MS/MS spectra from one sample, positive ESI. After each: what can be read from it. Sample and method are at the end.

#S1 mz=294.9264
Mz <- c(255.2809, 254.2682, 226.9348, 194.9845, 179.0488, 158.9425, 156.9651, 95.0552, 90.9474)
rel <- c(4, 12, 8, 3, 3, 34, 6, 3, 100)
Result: Likely inorganic or metal-containing ion. (p = 0.80). RT 693 s.

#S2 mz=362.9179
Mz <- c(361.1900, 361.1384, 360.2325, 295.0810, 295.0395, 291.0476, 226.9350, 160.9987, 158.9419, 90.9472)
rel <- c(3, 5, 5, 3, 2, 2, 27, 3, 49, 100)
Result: Likely inorganic or metal-containing ion. (p = 0.80). RT 694 s.

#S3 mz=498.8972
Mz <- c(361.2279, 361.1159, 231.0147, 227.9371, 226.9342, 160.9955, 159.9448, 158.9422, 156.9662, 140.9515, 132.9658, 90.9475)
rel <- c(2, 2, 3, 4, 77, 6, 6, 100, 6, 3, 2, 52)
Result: Likely inorganic or metal-containing ion. (p = 0.80). RT 701 s.

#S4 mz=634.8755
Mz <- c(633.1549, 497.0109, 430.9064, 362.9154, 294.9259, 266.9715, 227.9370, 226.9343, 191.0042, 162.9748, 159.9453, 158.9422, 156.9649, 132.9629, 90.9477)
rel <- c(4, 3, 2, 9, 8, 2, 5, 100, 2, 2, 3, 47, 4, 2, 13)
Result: Likely inorganic or metal-containing ion. (p = 0.80). RT 703 s.

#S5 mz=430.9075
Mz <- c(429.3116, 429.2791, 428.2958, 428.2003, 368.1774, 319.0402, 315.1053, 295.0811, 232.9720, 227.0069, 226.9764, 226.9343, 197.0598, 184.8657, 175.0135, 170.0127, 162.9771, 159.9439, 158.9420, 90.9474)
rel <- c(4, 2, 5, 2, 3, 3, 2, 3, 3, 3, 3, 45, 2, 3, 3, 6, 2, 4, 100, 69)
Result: Likely inorganic or metal-containing ion. (p = 0.80). RT 726 s.

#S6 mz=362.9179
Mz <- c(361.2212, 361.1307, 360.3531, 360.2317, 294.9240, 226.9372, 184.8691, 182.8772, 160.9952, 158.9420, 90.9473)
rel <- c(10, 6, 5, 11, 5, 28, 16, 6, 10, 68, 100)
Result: Likely inorganic or metal-containing ion. (p = 0.80). RT 728 s.

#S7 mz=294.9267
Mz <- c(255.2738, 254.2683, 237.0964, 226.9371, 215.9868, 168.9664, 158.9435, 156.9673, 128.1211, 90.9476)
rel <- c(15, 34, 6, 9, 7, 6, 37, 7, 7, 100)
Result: Likely inorganic or metal-containing ion. (p = 0.80). RT 729 s.

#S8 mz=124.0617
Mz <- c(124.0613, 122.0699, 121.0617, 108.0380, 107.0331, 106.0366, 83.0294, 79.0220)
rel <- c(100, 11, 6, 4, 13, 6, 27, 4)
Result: Best ion formula, uncertain: C4H6N5+. May be an in-source fragment. RT 732 s.

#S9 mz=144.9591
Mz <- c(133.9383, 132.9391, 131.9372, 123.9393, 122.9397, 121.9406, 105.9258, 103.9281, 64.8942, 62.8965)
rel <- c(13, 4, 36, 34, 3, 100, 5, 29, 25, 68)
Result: Likely inorganic or metal-containing ion. (p = 0.80). RT 732 s.

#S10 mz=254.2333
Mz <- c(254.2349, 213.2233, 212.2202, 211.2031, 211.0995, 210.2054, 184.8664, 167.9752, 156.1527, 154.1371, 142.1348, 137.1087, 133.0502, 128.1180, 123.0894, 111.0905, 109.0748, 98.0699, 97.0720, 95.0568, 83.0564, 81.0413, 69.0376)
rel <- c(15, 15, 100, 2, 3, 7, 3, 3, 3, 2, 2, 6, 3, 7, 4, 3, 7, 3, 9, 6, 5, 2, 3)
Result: Precursor loses C2H2O to 212.2202. Formula: undetermined. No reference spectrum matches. RT 732 s.

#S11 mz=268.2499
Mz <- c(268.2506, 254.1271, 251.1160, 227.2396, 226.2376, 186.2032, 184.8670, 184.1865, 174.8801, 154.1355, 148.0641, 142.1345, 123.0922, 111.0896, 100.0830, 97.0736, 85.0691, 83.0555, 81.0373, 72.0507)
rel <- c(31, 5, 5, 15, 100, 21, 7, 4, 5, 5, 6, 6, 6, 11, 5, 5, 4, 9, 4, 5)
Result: Precursor loses C2H2O to 226.2376. Formula: undetermined. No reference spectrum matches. RT 736 s.

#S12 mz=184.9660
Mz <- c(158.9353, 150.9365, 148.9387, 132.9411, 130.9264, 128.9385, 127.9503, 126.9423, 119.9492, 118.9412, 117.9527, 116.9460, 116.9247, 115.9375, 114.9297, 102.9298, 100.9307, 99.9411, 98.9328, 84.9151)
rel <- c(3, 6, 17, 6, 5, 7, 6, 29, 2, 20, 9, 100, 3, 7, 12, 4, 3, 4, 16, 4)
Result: Likely inorganic or metal-containing ion. (p = 0.80). RT 738 s.

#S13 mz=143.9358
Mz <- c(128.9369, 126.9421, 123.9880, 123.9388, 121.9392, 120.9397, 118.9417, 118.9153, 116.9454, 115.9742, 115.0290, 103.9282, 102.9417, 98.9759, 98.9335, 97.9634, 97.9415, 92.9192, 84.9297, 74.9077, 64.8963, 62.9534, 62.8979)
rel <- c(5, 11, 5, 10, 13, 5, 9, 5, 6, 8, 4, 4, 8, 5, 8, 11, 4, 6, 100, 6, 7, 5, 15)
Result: Likely inorganic or metal-containing ion. (p = 0.80). RT 740 s.

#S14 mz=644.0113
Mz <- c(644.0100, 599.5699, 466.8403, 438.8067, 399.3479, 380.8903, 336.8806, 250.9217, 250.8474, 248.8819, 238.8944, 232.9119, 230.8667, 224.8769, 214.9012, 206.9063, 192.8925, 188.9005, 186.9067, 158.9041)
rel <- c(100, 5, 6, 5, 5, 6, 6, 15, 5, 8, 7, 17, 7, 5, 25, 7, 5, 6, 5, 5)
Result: Likely inorganic or metal-containing ion. A better scan would help confirm this. (p = 0.78). RT 742 s.

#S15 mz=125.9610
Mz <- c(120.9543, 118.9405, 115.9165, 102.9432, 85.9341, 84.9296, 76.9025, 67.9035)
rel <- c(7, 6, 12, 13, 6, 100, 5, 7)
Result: Likely inorganic or metal-containing ion. A better scan would help confirm this. (p = 0.53). RT 744 s.

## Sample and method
Organism or sample type: Cyanobacteria
Instrument: maXis
Method: C18 reversed phase, ESI, maXis Q-TOF
Title: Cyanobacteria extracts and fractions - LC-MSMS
